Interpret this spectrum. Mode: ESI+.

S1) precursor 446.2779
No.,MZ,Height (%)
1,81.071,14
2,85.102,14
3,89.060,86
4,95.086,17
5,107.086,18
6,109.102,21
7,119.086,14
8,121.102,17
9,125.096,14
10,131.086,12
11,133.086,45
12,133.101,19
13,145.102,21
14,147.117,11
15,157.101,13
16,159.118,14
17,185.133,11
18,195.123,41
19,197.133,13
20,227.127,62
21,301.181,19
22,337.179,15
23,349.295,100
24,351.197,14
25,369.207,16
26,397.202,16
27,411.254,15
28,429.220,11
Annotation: Tentatively CCCCCCCCCCCOCCOCCOCCOCCOS(=O)(=O)O or a related isomer (C19H40O8S, [M+NH4]+). A better scan would help confirm this. Estimated probability 0.54. Retention 625 s.
Possible structures for C19H40O8S [M+NH4]+ (probability): CCCCCCCCCCCOCCOCCOCCOCCOS(=O)(=O)O 54% | other 46%
Assigned peaks: 349.295 C19H41O5+ (loss of H3NO3S) | 197.133 C15H17+ | 195.123 C8H19O5+ | 185.133 C14H17+ | 159.118 C12H15+ | 157.101 C12H13+ | 147.117 C11H15+ | 145.102 C11H13+ | 133.101 C10H13+ | 133.086 C6H13O3+ | 131.086 C10H11+ | 125.096 C8H13O+ | 121.102 C9H13+ | 119.086 C9H11+ | 109.102 C8H13+ | 107.086 C8H11+ | 95.086 C7H11+ | 89.060 C4H9O2+ | 85.102 C6H13+ | 81.071 C6H9+

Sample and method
Source given for the study: environmental samples
Mass spectrometer: Q Exactive
Preparation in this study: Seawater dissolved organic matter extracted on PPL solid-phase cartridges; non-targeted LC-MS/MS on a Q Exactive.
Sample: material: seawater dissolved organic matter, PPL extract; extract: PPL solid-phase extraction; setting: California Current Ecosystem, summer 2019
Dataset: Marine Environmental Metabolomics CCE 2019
